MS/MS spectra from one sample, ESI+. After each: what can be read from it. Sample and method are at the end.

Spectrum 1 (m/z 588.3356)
227.1764 / 8.6 (C12H23N2O2+);
218.1135 / 7.6 (C8H16N3O4+);
199.1805 / 29.1 (C11H23N2O+);
198.0883 / 10.3 (C8H12N3O3+);
147.0766 / 40.0 (C5H11N2O3+);
130.0504 / 8.8 (C5H8NO3+);
129.0655 / 5.9 (C5H9N2O2+);
86.0965 / 100.0 (C5H12N+);
84.0447 / 9.4 (C4H6NO+);
70.0655 / 20.9 (C4H8N+)
Result: Likely formula C25H45N7O9 ([M+H]+, ion C25H46N7O9+). A better scan would help confirm this. Observed at 72 s.

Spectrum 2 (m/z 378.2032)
235.1454 / 31.1 (C13H19N2O2+ (C6H9NO3 lost));
169.1342 / 31.8 (C9H17N2O+);
136.0759 / 79.2 (C8H10NO+);
129.1025 / 25.4;
116.0707 / 66.8 (C5H10NO2+);
110.0713 / 11.9 (C5H8N3+);
86.0965 / 42.0 (C5H12N+);
84.0810 / 25.8 (C5H10N+);
72.0811 / 83.6 (C4H10N+);
70.0655 / 100.0 (C4H8N+)
Result: [M+H]+ of C19H27N3O5; a weak lead is Val-Tyr-Pro, CC(C)C(N)C(=O)NC(Cc1ccc(O)cc1)C(=O)N1CCCC1C(=O)O or something close to it. Likely class: Carboxylic acids and derivatives. Observed at 73 s.
Structure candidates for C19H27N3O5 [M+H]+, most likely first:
Val-Tyr-Pro, CC(C)C(N)C(=O)NC(Cc1ccc(O)cc1)C(=O)N1CCCC1C(=O)O, p=25%
Tyr-Val-Pro, CC(C)C(NC(=O)C(N)Cc1ccc(O)cc1)C(=O)N1CCCC1C(=O)O, p=21%
other, p=54%

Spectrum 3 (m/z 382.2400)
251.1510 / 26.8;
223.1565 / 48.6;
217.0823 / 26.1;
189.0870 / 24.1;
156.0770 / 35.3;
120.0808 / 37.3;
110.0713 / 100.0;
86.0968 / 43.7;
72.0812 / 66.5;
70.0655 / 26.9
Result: Small ions: 156.0770 C6H10N3O2+, 120.0808 C8H10N+, 110.0713 C5H8N3+, 86.0968 C5H12N+, 72.0812 C4H10N+, 70.0655 C4H8N+. Possible markers: 120.0808 (phenylalanine immonium), 110.0713 (histidine immonium), 86.0968 (leucine or isoleucine immonium). Observed at 73 s.

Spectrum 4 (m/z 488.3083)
260.1606 / 15.5 (C11H22N3O4+);
201.1235 / 16.0 (C9H17N2O3+);
147.1136 / 26.5 (C6H15N2O2+);
147.0762 / 20.3 (C5H11N2O3+);
130.0865 / 21.2 (C6H12NO2+);
129.1023 / 31.6;
86.0966 / 100.0 (C5H12N+);
84.0808 / 22.7 (C5H10N+);
72.0811 / 37.2 (C4H10N+);
70.0655 / 15.7 (C4H8N+)
Result: Likely formula C22H41N5O7 ([M+H]+, ion C22H42N5O7+). Likely class: Polypeptides. Observed at 74 s.
Structure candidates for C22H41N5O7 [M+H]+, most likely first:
CC(C)CC(NC(=O)C(N)CCC(=O)O)C(=O)NC(C(=O)NC(CCCCN)C(=O)O)C(C)C (in silico), p=5%
CCC(C)C(NC(=O)C(N)CCC(=O)O)C(=O)NC(C(=O)NC(CCCCN)C(=O)O)C(C)C (in silico), p=3%
CC(C)CC(N)C(=O)NC(CCC(=O)O)C(=O)NC(C(=O)NC(CCCCN)C(=O)O)C(C)C (in silico), p=3%
other, p=89%

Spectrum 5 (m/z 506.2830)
298.1769 / 24.8 (C14H24N3O4+);
215.1380 / 14.9;
203.1025 / 15.7 (C8H15N2O4+);
191.1030 / 22.5 (C7H15N2O4+);
185.0923 / 28.2 (C8H13N2O3+);
175.1080 / 20.1 (C7H15N2O3+);
130.0864 / 17.2 (C6H12NO2+);
86.0966 / 100.0 (C5H12N+);
84.0448 / 8.8 (C4H6NO+);
70.0655 / 18.0 (C4H8N+)
Result: Ion formula probably C21H40N5O9+. Observed at 78 s.
Structure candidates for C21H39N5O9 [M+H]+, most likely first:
CC(C)CC(NC(=O)C(NC(=O)C(N)C(C)O)C(C)O)C(=O)NC(C(=O)NC(C)C(=O)O)C(C)O (in silico), p=11%
other, p=89%

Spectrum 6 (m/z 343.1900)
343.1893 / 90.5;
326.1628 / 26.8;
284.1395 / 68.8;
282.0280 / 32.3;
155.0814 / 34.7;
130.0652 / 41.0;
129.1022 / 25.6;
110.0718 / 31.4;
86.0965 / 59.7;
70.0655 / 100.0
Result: Precursor loses NH3 to 326.1628. Small ions: 130.0652 C9H8N+, 86.0965 C5H12N+, 70.0655 C4H8N+. Possible markers: 130.0652 (indole methylene), 86.0965 (leucine or isoleucine immonium), 70.0655 (proline immonium). Observed at 78 s.

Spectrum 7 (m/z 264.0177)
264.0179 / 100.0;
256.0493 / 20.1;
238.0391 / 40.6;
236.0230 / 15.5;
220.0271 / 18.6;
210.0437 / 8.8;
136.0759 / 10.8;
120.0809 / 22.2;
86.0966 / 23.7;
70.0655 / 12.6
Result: Precursor loses CO to 236.0230, CO2 to 220.0271. Small ions: 70.0655 C4H8N+. Possible markers: 70.0655 (proline immonium). Observed at 80 s.

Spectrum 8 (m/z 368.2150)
368.2162 / 100.0 (precursor);
175.1082 / 15.4 (C7H15N2O3+ (C9H16NNaO2 lost));
142.0476 / 71.8 (C4H9NNaO3+);
130.0862 / 35.3 (C6H12NO2+);
120.0810 / 14.9 (C8H10N+);
110.0717 / 32.7 (C5H8N3+);
86.0966 / 24.6 (C5H12N+);
84.0811 / 9.7 (C5H10N+);
72.0811 / 17.5 (C4H10N+);
70.0655 / 16.5 (C4H8N+)
Result: Likely formula C16H31N3O5 ([M+Na]+, ion C16H31N3NaO5+). This ion alone may not settle the call. Observed at 80 s.

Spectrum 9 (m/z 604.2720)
385.8440 / 5.1;
285.1357 / 16.0 (C15H17N4O2+);
257.1404 / 22.6 (C14H17N4O+);
230.7880 / 5.9;
212.1199 / 7.5;
174.1985 / 5.8;
120.0803 / 5.3 (C8H10N+);
110.0715 / 100.0 (C5H8N3+);
86.0965 / 18.0 (C5H12N+);
72.0811 / 22.6 (C4H10N+)
Result: Ion formula probably C27H38N7O9+. Observed at 80 s.

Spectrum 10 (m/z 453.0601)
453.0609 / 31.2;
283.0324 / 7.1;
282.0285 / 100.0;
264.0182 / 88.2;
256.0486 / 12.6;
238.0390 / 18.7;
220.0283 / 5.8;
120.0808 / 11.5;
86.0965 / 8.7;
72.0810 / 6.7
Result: Small ions: 120.0808 C8H10N+, 86.0965 C5H12N+, 72.0810 C4H10N+. Candidate ion formulas, none certain: C18H17N2O10S+ 0.49. Observed at 81 s.

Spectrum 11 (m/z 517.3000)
288.2031 / 14.6 (C12H26N5O3+);
272.1596 / 6.7;
254.1503 / 29.8 (C12H20N3O3+);
204.1347 / 12.3 (C8H18N3O3+);
175.1190 / 11.2 (C6H15N4O2+);
147.0766 / 29.8 (C5H11N2O3+);
129.1022 / 12.0;
86.0966 / 100.0 (C5H12N+);
72.0812 / 22.1 (C4H10N+);
70.0655 / 16.3 (C4H8N+)
Result: Ion formula probably C22H41N6O8+. Observed at 83 s.

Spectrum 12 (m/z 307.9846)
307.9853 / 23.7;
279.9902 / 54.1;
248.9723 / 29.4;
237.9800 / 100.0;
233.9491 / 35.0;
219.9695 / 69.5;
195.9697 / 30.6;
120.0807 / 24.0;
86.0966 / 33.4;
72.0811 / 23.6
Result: Reads as inorganic or metal-containing ion. Observed at 85 s.

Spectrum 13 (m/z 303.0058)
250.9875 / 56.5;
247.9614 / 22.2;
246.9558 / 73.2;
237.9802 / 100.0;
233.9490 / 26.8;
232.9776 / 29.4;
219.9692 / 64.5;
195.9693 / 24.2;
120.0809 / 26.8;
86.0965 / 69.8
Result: Reads as inorganic or metal-containing ion. Observed at 87 s.

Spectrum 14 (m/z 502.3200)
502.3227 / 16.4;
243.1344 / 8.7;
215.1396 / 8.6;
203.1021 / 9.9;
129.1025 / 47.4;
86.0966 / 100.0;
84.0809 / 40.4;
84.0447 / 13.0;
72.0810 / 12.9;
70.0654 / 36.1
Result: Small ions: 86.0966 C5H12N+, 84.0809 C5H10N+, 84.0447 C4H6NO+, 72.0810 C4H10N+, 70.0654 C4H8N+. Possible markers: 86.0966 (leucine or isoleucine immonium), 84.0809 (lysine or pipecolate immonium), 70.0654 (proline immonium). Observed at 88 s.

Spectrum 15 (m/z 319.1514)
319.1515 / 57.8 (precursor);
302.1247 / 55.5 (C14H16N5O3+ (NH3 lost));
277.1294 / 100.0 (C13H17N4O3+ (CH2N2 lost));
259.1186 / 21.4 (C13H15N4O2+ (CH4N2O lost));
246.9575 / 8.6;
233.1399 / 7.6 (C12H17N4O+ (C2H2N2O2 lost));
231.0765 / 12.0 (C12H11N2O3+ (C2H8N4 lost));
86.0965 / 10.7 (C5H12N+);
84.0809 / 7.6 (C5H10N+);
70.0655 / 7.6 (C4H8N+)
Result: Ion formula probably C14H19N6O3+. Observed at 89 s.

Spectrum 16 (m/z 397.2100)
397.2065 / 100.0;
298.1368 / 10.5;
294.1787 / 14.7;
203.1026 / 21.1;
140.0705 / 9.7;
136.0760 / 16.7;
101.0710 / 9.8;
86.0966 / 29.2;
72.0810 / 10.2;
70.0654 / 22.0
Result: Small ions: 136.0760 C8H10NO+, 101.0710 C4H9N2O+, 86.0966 C5H12N+, 72.0810 C4H10N+, 70.0654 C4H8N+. Possible markers: 136.0760 (tyrosine immonium), 86.0966 (leucine or isoleucine immonium), 70.0654 (proline immonium). Observed at 90 s.

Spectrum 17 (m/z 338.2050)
338.2046 / 100.0 (precursor);
239.1375 / 27.7 (C10H20N2NaO3+ (C5H9NO lost));
170.0926 / 19.7 (C7H12N3O2+ (C8H17NaO2 lost));
136.0759 / 53.4 (C8H10NO+);
129.1022 / 17.8;
124.0868 / 17.2 (C6H10N3+);
86.0966 / 53.5 (C5H12N+);
84.0810 / 22.3 (C5H10N+);
72.0812 / 24.0 (C4H10N+);
70.0654 / 39.1 (C4H8N+)
Result: Likely formula C15H29N3O4 ([M+Na]+, ion C15H29N3NaO4+). Observed at 91 s.

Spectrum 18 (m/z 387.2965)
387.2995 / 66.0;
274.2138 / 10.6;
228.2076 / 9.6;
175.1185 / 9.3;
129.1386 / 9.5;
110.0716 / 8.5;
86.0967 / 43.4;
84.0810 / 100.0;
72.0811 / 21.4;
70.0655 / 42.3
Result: Small ions: 129.1386 C7H17N2+, 110.0716 C5H8N3+, 86.0967 C5H12N+, 84.0810 C5H10N+, 72.0811 C4H10N+, 70.0655 C4H8N+. Possible markers: 86.0967 (leucine or isoleucine immonium), 84.0810 (lysine or pipecolate immonium), 70.0655 (proline immonium). Candidate ion formulas, none certain: C19H39N4O4+ 0.37. Observed at 91 s.

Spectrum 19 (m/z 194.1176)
194.1177 / 100.0 (precursor);
188.9253 / 5.4;
170.9142 / 2.8;
156.8377 / 0.7;
136.0477 / 1.4;
135.0441 / 64.8 (C8H7O2+ (C3H9N lost));
107.0493 / 3.3 (C7H7O+ (C4H9NO lost));
58.0656 / 19.4 (C3H8N+ (C8H8O2 lost))
Result: [M]+ of C11H16NO2; best candidate, uncertain: (4-carboxyphenyl)methyl-trimethylazanium, C[N+](C)(C)Cc1ccc(C(=O)O)cc1. Observed at 94 s.
Structure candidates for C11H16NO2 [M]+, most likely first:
(4-carboxyphenyl)methyl-trimethylazanium, C[N+](C)(C)Cc1ccc(C(=O)O)cc1, p=58%
(3-carboxyphenyl)methyl-trimethylazanium, C[N+](C)(C)Cc1cccc(C(=O)O)c1, p=6%
other, p=36%

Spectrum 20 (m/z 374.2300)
261.1431 / 5.9;
227.1759 / 11.5 (C12H23N2O2+ (C5H9NO4 lost));
199.1807 / 35.8 (C11H23N2O+ (C6H9NO5 lost));
148.0607 / 9.4 (C5H10NO4+);
147.1127 / 7.7 (C6H15N2O2+);
129.1023 / 7.4;
86.0966 / 100.0 (C5H12N+);
84.0810 / 5.9 (C5H10N+);
72.0811 / 8.9 (C4H10N+);
70.0655 / 7.9 (C4H8N+)
Result: [M+H]+ of C17H31N3O6; a weak lead is Ile-Ile-Glu, CCC(C)C(N)C(=O)NC(C(=O)NC(CCC(=O)O)C(=O)O)C(C)CC or something close to it. Observed at 95 s.
Structure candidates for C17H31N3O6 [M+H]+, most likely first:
Ile-Ile-Glu, CCC(C)C(N)C(=O)NC(C(=O)NC(CCC(=O)O)C(=O)O)C(C)CC, p=16%
Leu-Leu-Glu, CC(C)CC(N)C(=O)NC(CC(C)C)C(=O)NC(CCC(=O)O)C(=O)O, p=10%
Ile-Leu-Glu, CCC(C)C(N)C(=O)NC(CC(C)C)C(=O)NC(CCC(=O)O)C(=O)O, p=7%
Leu-Ile-Glu, CCC(C)C(NC(=O)C(N)CC(C)C)C(=O)NC(CCC(=O)O)C(=O)O, p=5%
other, p=62%

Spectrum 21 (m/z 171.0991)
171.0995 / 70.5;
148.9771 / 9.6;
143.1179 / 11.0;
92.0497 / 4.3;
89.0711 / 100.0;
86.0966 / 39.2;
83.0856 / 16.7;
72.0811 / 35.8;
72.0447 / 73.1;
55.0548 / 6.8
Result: Unassigned. Observed at 96 s.

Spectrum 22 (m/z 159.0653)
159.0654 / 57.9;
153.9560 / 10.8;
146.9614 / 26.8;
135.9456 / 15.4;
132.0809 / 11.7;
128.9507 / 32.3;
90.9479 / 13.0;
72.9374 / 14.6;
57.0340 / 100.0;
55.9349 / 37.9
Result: Ion formula probably C7H11O4+. May be an in-source fragment. Observed at 102 s.

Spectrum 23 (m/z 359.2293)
341.2197 / 17.6 (C16H29N4O4+ (H2O lost));
200.1391 / 18.3 (C9H18N3O2+ (C7H13NO3 lost));
183.1127 / 38.4 (C9H15N2O2+ (C7H16N2O3 lost));
182.1294 / 40.0 (C9H16N3O+ (C7H15NO4 lost));
147.1128 / 17.9 (C6H15N2O2+);
132.1020 / 43.5 (C6H14NO2+);
129.1023 / 17.4;
86.0965 / 100.0 (C5H12N+);
72.0811 / 44.3 (C4H10N+);
70.0655 / 42.2 (C4H8N+)
Result: [M+H]+ of C16H30N4O5; a weak lead is Gln-Val-Leu, CC(C)CC(NC(=O)C(NC(=O)C(N)CCC(N)=O)C(C)C)C(=O)O or something close to it. Observed at 103 s.
Structure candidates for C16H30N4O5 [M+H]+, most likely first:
Gln-Val-Leu, CC(C)CC(NC(=O)C(NC(=O)C(N)CCC(N)=O)C(C)C)C(=O)O, p=18%
Gln-Val-Ile, CCC(C)C(NC(=O)C(NC(=O)C(N)CCC(N)=O)C(C)C)C(=O)O, p=10%
Gln-Leu-Val, CC(C)CC(NC(=O)C(N)CCC(N)=O)C(=O)NC(C(=O)O)C(C)C, p=5%
other, p=67%

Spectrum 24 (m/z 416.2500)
214.1201 / 18.0;
147.1123 / 12.4 (C6H15N2O2+);
130.0870 / 8.9 (C6H12NO2+);
129.1024 / 31.4;
102.0548 / 8.9 (C4H8NO2+);
86.0966 / 100.0 (C5H12N+);
84.0812 / 36.8 (C5H10N+);
84.0445 / 8.0 (C4H6NO+);
72.0811 / 64.3 (C4H10N+);
70.0654 / 35.3 (C4H8N+)
Result: Ion formula probably C18H34N5O6+. Observed at 105 s.

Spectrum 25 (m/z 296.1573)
296.1578 / 100.0 (precursor);
166.0862 / 25.9 (C9H12NO2+ (C3H11N2NaO2 lost));
136.0759 / 53.3 (C8H10NO+ (C4H13N2NaO3 lost));
130.0861 / 6.1 (C6H12NO2+ (C6H11N2NaO2 lost));
130.0505 / 5.8 (C5H8NO3+ (C7H15N2NaO lost));
121.0843 / 7.1;
120.0810 / 80.0 (C8H10N+ (C4H13N2NaO4 lost));
86.0967 / 37.5 (C5H12N+);
84.0809 / 6.2 (C5H10N+);
84.0446 / 17.7 (C4H6NO+)
Result: Ion formula probably C12H23N3NaO4+. This ion alone may not settle the call. Observed at 107 s.

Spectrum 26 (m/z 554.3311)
554.3317 / 13.4 (precursor);
322.1885 / 9.4 (C15H24N5O3+);
304.1757 / 6.0 (C14H26NO6+);
275.0564 / 6.2;
209.1040 / 35.9 (C9H13N4O2+);
129.1019 / 6.2;
124.0872 / 100.0 (C6H10N3+);
110.0713 / 44.2 (C5H8N3+);
86.0969 / 13.5 (C5H12N+);
70.0654 / 9.3 (C4H8N+)
Result: Likely formula C25H43N7O7 ([M+H]+, ion C25H44N7O7+). Likely class: Polypeptides. Observed at 109 s.

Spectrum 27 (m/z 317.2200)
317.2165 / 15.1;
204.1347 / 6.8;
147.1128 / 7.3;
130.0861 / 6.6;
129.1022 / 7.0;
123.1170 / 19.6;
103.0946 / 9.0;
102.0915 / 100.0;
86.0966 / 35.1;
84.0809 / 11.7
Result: Small ions: 147.1128 C6H15N2O2+, 123.1170 C9H15+, 102.0915 C5H12NO+, 86.0966 C5H12N+, 84.0809 C5H10N+. Possible markers: 86.0966 (leucine or isoleucine immonium). Observed at 110 s.

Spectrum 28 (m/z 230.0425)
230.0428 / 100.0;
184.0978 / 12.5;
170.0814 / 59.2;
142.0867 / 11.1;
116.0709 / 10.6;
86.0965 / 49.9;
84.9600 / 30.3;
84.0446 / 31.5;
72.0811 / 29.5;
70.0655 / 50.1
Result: Ion formula probably C10H9NNaO4+. This ion alone may not settle the call. Observed at 110 s.

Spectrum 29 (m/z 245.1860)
238.0391 / 7.1;
181.0607 / 2.3;
132.1023 / 3.5;
102.0555 / 2.4;
88.0396 / 3.5;
86.0966 / 100.0 (C5H12N+ (C7H13NO3 lost));
85.0286 / 15.7 (C4H5O2+ (C8H20N2O lost));
84.0812 / 6.3 (C5H10N+ (C7H15NO3 lost));
84.0447 / 2.0;
70.0655 / 13.7 (C4H8N+ (C8H17NO3 lost))
Result: [M+H]+ of C12H24N2O3; a weak lead is Leucylleucine, CC(C)CC(N)C(=O)NC(CC(C)C)C(=O)O or something close to it. Likely class: Carboxylic acids and derivatives. Observed at 110 s.
Structure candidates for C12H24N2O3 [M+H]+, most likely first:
Leucylleucine, CC(C)CC(N)C(=O)NC(CC(C)C)C(=O)O, p=53%
H-Leu-Ile-OH, CCC(C)C(NC(=O)C(N)CC(C)C)C(=O)O, p=5%
H-Ile-Leu-OH, CCC(C)C(N)C(=O)NC(CC(C)C)C(=O)O, p=4%
Isoleucylisoleucine, CCC(C)C(N)C(=O)NC(C(=O)O)C(C)CC, p=3%
other, p=35%

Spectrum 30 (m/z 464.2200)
315.1667 / 16.9 (C13H23N4O5+ (C5H11NO2S lost));
297.1573 / 15.0;
202.0822 / 17.4 (C7H12N3O4+);
174.0877 / 14.5 (C6H12N3O3+);
173.1286 / 14.0 (C8H17N2O2+);
110.0715 / 14.8 (C5H8N3+);
104.0530 / 11.7 (C4H10NS+);
86.0966 / 100.0 (C5H12N+);
72.0812 / 16.9 (C4H10N+);
70.0655 / 26.5 (C4H8N+)
Result: Likely formula C18H33N5O7S ([M+H]+, ion C18H34N5O7S+). Observed at 111 s.
Structure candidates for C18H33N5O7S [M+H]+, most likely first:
CCC(C)C(NC(=O)C(CO)NC(=O)C(N)CC(N)=O)C(=O)NC(CCSC)C(=O)O (in silico), p=10%
CSCCC(NC(=O)C(CC(C)C)NC(=O)C(CO)NC(=O)C(N)CC(N)=O)C(=O)O (in silico), p=6%
other, p=84%

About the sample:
Species: Mus musculus
Acquired on: Q Exactive
Material: caecum
Extract: methanol-water (1:1)
Method: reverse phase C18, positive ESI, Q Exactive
Dataset: ABX 3D Mouse Plates 1-16
